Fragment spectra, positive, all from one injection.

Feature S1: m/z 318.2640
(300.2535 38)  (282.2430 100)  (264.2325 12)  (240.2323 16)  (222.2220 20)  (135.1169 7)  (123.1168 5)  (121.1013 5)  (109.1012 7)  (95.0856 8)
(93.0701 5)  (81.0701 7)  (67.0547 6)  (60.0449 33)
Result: Tentatively the lipid Cer 17:0;O3 (C17H35NO4, [M+H]+). RT 506 s.
Peaks: 60.0449 = C2H6NO+; 67.0547 = C5H7+; 81.0701 = C6H9+; 93.0701 = C7H9+; 95.0856 = C7H11+; 109.1012 = C8H13+; 121.1013 = C9H13+; 123.1168 = C9H15+; 135.1169 = C10H15+; 222.2220 = C15H28N+ (C2H8O4 lost); 240.2323 = C15H30NO+ (C2H6O3 lost); 264.2325 = C17H30NO+ (3 H2O lost); 282.2430 = C17H32NO2+ (2 H2O lost); 300.2535 = C17H34NO3+ (H2O lost)

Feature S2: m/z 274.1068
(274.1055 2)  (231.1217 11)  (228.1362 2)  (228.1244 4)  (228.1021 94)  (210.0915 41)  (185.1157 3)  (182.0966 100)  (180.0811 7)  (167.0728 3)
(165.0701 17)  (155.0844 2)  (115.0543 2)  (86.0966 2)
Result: Mass differences fit CH2O2 to 228.1021, CH2O2 + H2O to 210.0915. Formula candidates: C15H16NO4+ 0.81. If right, neutral C15H15NO4, [M+H]+. Assuming C15H16NO4+: main product ions: 228.1021 C14H14NO2+, 210.0915 C14H12NO+, 182.0966 C13H12N+, 180.0811 C13H10N+, 165.0701 C13H9+. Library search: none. RT 477 s.

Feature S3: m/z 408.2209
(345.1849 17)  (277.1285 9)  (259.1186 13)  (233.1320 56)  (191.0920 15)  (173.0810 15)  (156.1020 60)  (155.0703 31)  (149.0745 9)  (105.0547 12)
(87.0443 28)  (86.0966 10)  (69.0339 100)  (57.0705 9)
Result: Fragments with one fitting formula: 156.1020 C8H14NO2+, 155.0703 C8H11O3+, 105.0547 C4H9O3+, 87.0443 C4H7O2+, 86.0966 C5H12N+, 69.0339 C4H5O+, 57.0705 C4H9+. Formula: undetermined. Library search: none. RT 469 s.

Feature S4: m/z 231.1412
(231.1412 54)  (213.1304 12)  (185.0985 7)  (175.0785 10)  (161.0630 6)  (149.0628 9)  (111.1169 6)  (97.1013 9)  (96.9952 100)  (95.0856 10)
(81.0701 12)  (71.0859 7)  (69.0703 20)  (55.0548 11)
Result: Ion formula probably C12H23O2S+. This spectrum alone may not be enough to confirm it. RT 471 s.

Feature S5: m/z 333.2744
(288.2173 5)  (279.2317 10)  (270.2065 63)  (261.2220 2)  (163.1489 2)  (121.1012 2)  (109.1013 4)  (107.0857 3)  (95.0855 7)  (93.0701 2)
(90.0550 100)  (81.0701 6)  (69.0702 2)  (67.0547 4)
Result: Fragments with one fitting formula: 95.0855 C7H11+, 90.0550 C3H8NO2+, 81.0701 C6H9+. Formula candidates: C17H37N2O4+ 0.31. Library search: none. RT 537 s.

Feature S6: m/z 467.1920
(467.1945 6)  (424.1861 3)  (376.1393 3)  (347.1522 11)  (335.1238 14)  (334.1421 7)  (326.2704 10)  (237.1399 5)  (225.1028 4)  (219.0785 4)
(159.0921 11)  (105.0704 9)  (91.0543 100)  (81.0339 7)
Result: Ion C24H27N4O6+, likely [M+H]+ of C24H26N4O6; structure open. Likely class: Pteridines and derivatives. RT 521 s.
Peaks: 81.0339 = C5H5O+; 91.0543 = C7H7+; 105.0704 = C8H9+; 159.0921 = C10H11N2+; 237.1399 = C16H17N2+; 335.1238 = C16H19N2O6+; 467.1945 = C24H27N4O6+ precursor
Chance of each structure for C24H26N4O6 [M+H]+: Cc1cc2nc3c(=O)n(Cc4ccccc4)c(=O)nc-3n(CC(O)C(O)C(O)CO)c2cc1C: 30%; none of these: 70%

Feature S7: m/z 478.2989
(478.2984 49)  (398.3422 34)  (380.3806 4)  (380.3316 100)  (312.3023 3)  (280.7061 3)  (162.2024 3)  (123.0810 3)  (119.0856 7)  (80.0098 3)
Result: Ion C27H44NO4S+, likely [M+H]+ of C27H43NO4S; structure open. Likely class: Steroids and steroid derivatives. RT 526 s.
Peaks: 119.0856 = C9H11+; 380.3316 = C27H42N+ (H2O4S lost); 398.3422 = C27H44NO+ (SO3 lost); 478.2984 = C27H44NO4S+ precursor

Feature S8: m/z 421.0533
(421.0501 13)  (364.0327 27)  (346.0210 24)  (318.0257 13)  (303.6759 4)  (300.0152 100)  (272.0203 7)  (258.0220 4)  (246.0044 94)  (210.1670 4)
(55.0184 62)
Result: Mass differences fit C2H5NO2 to 346.0210. Fragments with one fitting formula: 55.0184 C3H3O+. Formula candidates: C18H17N2O6S2+ 0.29. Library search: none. RT 560 s.

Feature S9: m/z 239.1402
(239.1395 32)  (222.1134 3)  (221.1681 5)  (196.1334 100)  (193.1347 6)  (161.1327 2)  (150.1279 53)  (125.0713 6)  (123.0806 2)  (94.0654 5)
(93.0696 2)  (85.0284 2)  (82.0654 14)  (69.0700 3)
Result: Mass differences fit HNCO to 196.1334. Formula candidates: C12H19N2O3+ 0.70. If right, neutral C12H18N2O3, [M+H]+. Assuming C12H19N2O3+: peaks explained: 196.1334 C11H18NO2+, 193.1347 C11H17N2O+, 150.1279 C10H16N+, 125.0713 C6H9N2O+, 94.0654 C6H8N+, 82.0654 C5H8N+. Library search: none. RT 454 s.

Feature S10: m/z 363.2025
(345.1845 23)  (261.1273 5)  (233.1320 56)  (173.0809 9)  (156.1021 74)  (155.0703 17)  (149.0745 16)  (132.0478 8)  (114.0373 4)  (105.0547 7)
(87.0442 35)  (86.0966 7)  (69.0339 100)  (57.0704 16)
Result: Fragments with one fitting formula: 156.1021 C8H14NO2+, 155.0703 C8H11O3+, 105.0547 C4H9O3+, 87.0442 C4H7O2+, 86.0966 C5H12N+, 69.0339 C4H5O+, 57.0704 C4H9+. Formula: undetermined. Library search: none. RT 468 s.

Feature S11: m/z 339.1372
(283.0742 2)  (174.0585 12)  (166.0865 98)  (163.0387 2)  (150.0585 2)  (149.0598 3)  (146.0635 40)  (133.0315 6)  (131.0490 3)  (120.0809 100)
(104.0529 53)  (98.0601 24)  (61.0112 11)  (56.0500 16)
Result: [M+H]+ of C16H22N2O4S; probably N-acetyl-methionyl-phenylalanine, CSCCC(NC(C)=O)C(=O)NC(Cc1ccccc1)C(=O)O or a near isomer. RT 439 s.
Peaks: 56.0500 = C3H6N+; 61.0112 = C2H5S+; 98.0601 = C5H8NO+; 104.0529 = C4H10NS+; 120.0809 = C8H10N+; 133.0315 = C5H9O2S+; 146.0635 = C6H12NOS+; 166.0865 = C9H12NO2+; 174.0585 = C7H12NO2S+
Chance of each structure for C16H22N2O4S [M+H]+: N-acetyl-methionyl-phenylalanine, CSCCC(NC(C)=O)C(=O)NC(Cc1ccccc1)C(=O)O: 78%; none of these: 22%

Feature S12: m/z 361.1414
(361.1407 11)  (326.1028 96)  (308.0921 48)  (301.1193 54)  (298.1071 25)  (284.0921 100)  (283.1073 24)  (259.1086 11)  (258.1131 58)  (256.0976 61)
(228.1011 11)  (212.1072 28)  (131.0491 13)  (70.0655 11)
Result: Mass differences fit C2H4O2 to 301.1193. Fragments with one fitting formula: 70.0655 C4H8N+. Formula: undetermined. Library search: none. RT 385 s.

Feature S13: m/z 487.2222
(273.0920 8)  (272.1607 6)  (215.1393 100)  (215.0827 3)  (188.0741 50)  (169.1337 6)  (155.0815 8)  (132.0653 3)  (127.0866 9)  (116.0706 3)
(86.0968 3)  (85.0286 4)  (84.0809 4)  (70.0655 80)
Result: Fragments with one fitting formula: 169.1337 C9H17N2O+, 155.0815 C7H11N2O2+, 127.0866 C6H11N2O+, 70.0655 C4H8N+. Commonly read as 70.0655 (proline immonium), though other structures fit. Formula: undetermined. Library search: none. RT 445 s.

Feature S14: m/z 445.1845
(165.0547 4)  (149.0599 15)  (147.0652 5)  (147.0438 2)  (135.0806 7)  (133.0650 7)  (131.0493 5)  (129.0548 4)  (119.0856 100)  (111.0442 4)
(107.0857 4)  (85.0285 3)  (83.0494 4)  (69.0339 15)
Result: Ion C24H29O8+, likely [M+H]+ of C24H28O8; structure open. RT 580 s.
Peaks: 69.0339 = C4H5O+; 119.0856 = C9H11+; 129.0548 = C6H9O3+; 131.0493 = C9H7O+; 133.0650 = C9H9O+; 135.0806 = C9H11O+; 147.0652 = C6H11O4+; 149.0599 = C9H9O2+

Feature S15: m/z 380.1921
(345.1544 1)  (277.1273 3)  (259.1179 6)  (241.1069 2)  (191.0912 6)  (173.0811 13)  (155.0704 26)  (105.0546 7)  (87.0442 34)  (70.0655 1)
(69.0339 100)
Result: Likely CC(O)CC(=O)OC(C)CC(=O)OC(C)CC(=O)OC(C)CC(=O)O (C16H26O9, [M+NH4]+). Likely class: Carboxylic acids and derivatives. RT 469 s.
Peaks: 69.0339 = C4H5O+; 87.0442 = C4H7O2+; 105.0546 = C4H9O3+; 155.0704 = C8H11O3+; 173.0811 = C8H13O4+; 191.0912 = C8H15O5+; 259.1179 = C12H19O6+
Chance of each structure for C16H26O9 [M+NH4]+: CC(O)CC(=O)OC(C)CC(=O)OC(C)CC(=O)OC(C)CC(=O)O: 78%; none of these: 22%

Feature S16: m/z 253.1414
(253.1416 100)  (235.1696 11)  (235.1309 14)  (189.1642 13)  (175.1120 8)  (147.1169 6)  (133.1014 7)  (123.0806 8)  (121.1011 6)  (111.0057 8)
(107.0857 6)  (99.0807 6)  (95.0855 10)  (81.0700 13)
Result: Ion formula probably C12H22NaO4+. RT 581 s.
Peaks: 81.0700 = C6H9+; 95.0855 = C7H11+; 99.0807 = C6H11O+; 107.0857 = C8H11+; 111.0057 = C3H4NaO3+; 121.1011 = C9H13+; 123.0806 = C8H11O+; 133.1014 = C10H13+; 147.1169 = C11H15+; 175.1120 = C12H15O+ (H7NaO3 lost); 235.1309 = C12H20NaO3+ (H2O lost); 253.1416 = C12H22NaO4+ precursor

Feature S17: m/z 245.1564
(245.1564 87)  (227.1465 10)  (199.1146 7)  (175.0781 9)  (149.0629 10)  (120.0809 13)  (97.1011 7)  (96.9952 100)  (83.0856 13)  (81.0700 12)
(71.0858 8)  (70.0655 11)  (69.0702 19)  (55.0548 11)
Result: Fragments with one fitting formula: 97.1011 C7H13+, 83.0856 C6H11+, 81.0700 C6H9+, 71.0858 C5H11+, 69.0702 C5H9+, 55.0548 C4H7+. Formula: undetermined. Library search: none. RT 518 s.

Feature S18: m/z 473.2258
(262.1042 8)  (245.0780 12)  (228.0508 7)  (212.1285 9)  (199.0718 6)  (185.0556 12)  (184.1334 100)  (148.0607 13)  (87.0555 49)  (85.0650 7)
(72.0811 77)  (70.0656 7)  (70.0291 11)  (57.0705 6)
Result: Fragments with one fitting formula: 148.0607 C5H10NO4+, 87.0555 C3H7N2O+, 85.0650 C5H9O+, 72.0811 C4H10N+, 70.0656 C4H8N+, 70.0291 C3H4NO+, 57.0705 C4H9+. Formula candidates: C23H34N2NaO7+ 0.16. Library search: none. RT 436 s.

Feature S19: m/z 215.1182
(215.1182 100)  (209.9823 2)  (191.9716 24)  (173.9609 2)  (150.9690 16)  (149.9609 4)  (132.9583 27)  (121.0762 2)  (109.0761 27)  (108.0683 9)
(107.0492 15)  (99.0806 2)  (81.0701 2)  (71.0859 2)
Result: Ion C13H15N2O+, likely [M+H]+ of C13H14N2O; structure open. RT 452 s.

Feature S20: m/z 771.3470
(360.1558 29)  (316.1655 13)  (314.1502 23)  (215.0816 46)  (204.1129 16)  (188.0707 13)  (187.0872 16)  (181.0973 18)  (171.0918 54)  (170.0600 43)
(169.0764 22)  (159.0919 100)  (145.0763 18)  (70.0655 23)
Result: Fragments with one fitting formula: 171.0918 C11H11N2+, 159.0919 C10H11N2+, 145.0763 C9H9N2+, 70.0655 C4H8N+. Commonly read as 159.0919 (tryptophan immonium), 70.0655 (proline immonium), though other structures fit. Formula: undetermined. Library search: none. RT 429 s.

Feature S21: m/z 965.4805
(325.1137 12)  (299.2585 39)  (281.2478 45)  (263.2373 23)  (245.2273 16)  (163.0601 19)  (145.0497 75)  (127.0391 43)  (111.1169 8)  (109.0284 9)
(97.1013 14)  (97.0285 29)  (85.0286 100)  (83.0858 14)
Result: Fragments with one fitting formula: 127.0391 C6H7O3+, 111.1169 C8H15+, 109.0284 C6H5O2+, 97.1013 C7H13+, 97.0285 C5H5O2+, 85.0286 C4H5O2+, 83.0858 C6H11+. Formula: undetermined. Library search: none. RT 513 s.

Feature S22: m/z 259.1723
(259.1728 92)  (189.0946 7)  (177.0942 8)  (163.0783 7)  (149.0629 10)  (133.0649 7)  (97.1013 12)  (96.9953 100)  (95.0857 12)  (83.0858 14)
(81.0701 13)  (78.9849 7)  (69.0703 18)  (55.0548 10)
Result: Fragments with one fitting formula: 97.1013 C7H13+, 95.0857 C7H11+, 83.0858 C6H11+, 81.0701 C6H9+, 69.0703 C5H9+, 55.0548 C4H7+. Formula: undetermined. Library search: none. RT 562 s.

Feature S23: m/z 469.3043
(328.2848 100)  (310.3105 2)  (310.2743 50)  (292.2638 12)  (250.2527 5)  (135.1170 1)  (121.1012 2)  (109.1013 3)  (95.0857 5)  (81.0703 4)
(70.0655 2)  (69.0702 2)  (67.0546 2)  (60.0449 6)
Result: Tentatively the lipid PE-Cer 19:0;O3 (C21H45N2O7P, [M+H]+). RT 507 s.
Peaks: 60.0449 = C2H6NO+; 95.0857 = C7H11+; 250.2527 = C17H32N+; 292.2638 = C19H34NO+; 310.2743 = C19H36NO2+; 328.2848 = C19H38NO3+

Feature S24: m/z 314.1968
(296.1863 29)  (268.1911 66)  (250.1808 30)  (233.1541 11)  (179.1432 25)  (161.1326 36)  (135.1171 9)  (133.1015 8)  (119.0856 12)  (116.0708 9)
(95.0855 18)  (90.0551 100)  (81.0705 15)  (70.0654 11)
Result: Tentatively the lipid FA 13:2;O2 amide of alanine (C16H27NO5, [M+H]+). RT 545 s.
Peaks: 70.0654 = C4H8N+; 81.0705 = C6H9+; 90.0551 = C3H8NO2+; 95.0855 = C7H11+; 116.0708 = C5H10NO2+; 119.0856 = C9H11+; 133.1015 = C10H13+; 135.1171 = C10H15+; 161.1326 = C12H17+; 179.1432 = C12H19O+; 233.1541 = C15H21O2+ (CH7NO3 lost); 250.1808 = C15H24NO2+ (CH2O2 + H2O lost); 268.1911 = C15H26NO3+ (CH2O2 lost); 296.1863 = C16H26NO4+ (H2O lost)

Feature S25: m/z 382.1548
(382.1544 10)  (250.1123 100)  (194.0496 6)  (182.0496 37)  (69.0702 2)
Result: Likely CSc1nc(NCC=C(C)C)c2ncn(C3OC(CO)C(O)C3O)c2n1 (C16H23N5O4S, [M+H]+). Likely class: Purine nucleosides. RT 417 s.
Peaks: 182.0496 = C6H8N5S+; 194.0496 = C7H8N5S+; 250.1123 = C11H16N5S+ (*n1cnc2c(NCC=C(C)C)nc(SC)nc21); 382.1544 = C16H24N5O4S+ precursor
Chance of each structure for C16H23N5O4S [M+H]+: CSc1nc(NCC=C(C)C)c2ncn(C3OC(CO)C(O)C3O)c2n1: 74%; none of these: 26%

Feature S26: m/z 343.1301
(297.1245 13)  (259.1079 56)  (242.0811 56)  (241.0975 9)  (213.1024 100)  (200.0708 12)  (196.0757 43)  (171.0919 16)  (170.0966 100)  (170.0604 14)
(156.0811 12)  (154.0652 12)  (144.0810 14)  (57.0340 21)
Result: Ion formula probably C18H19N2O5+. RT 541 s.
Peaks: 57.0340 = C3H5O+; 144.0810 = C10H10N+; 154.0652 = C11H8N+; 156.0811 = C11H10N+; 170.0604 = C11H8NO+; 170.0966 = C12H12N+; 171.0919 = C11H11N2+; 196.0757 = C13H10NO+; 200.0708 = C12H10NO2+; 213.1024 = C13H13N2O+; 241.0975 = C14H13N2O2+; 242.0811 = C14H12NO3+; 259.1079 = C14H15N2O3+ (C4H4O2 lost); 297.1245 = C17H17N2O3+ (CH2O2 lost)

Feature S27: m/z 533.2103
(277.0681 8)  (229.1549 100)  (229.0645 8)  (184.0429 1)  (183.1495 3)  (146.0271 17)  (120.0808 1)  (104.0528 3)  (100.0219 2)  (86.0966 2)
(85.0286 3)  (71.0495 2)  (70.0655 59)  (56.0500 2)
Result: Ion formula probably C22H37N4O7S2+. RT 458 s.
Peaks: 70.0655 = C4H8N+; 146.0271 = C5H8NO2S+; 229.1549 = C11H21N2O3+

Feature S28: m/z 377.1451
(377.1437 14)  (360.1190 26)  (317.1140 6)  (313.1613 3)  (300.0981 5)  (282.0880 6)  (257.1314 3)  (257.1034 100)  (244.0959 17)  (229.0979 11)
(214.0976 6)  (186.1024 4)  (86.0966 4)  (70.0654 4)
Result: Likely Riboflavin, Cc1cc2nc3c(=O)[nH]c(=O)nc-3n(CC(O)C(O)C(O)CO)c2cc1C (C17H20N4O6, [M+H]+). RT 385 s.
Peaks: 70.0654 = C4H8N+; 186.1024 = C11H12N3+; 214.0976 = C12H12N3O+; 229.0979 = C13H13N2O2+; 244.0959 = C12H12N4O2+•; 282.0880 = C15H12N3O3+ (C2H9NO3 lost); 300.0981 = C15H14N3O4+ (C2H7NO2 lost); 317.1140 = C16H17N2O5+ (CH4N2O lost); 360.1190 = C17H18N3O6+ (NH3 lost); 377.1437 = C17H21N4O6+ precursor
Chance of each structure for C17H20N4O6 [M+H]+: Riboflavin, Cc1cc2nc3c(=O)[nH]c(=O)nc-3n(CC(O)C(O)C(O)CO)c2cc1C: 80%; none of these: 20%

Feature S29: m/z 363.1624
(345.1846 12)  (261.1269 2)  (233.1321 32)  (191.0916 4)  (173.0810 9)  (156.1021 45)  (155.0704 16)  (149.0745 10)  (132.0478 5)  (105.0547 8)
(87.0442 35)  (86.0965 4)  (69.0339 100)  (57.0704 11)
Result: Fragments with one fitting formula: 156.1021 C8H14NO2+, 155.0704 C8H11O3+, 105.0547 C4H9O3+, 87.0442 C4H7O2+, 69.0339 C4H5O+, 57.0704 C4H9+. Formula: undetermined. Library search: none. RT 469 s.

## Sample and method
Source given for the study: 818|Bacteroides thetaiotaomicron
Mass spectrometer: Q Exactive
Study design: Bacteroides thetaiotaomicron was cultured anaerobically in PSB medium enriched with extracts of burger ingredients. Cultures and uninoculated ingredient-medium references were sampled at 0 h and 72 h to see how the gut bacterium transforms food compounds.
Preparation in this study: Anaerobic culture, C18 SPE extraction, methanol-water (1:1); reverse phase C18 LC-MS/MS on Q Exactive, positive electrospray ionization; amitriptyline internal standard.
Medium: PSB
Time: 72 h
Extract: C18 SPE, methanol-water (1:1)
Method: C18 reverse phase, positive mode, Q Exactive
Treatment: Fries extract
Study: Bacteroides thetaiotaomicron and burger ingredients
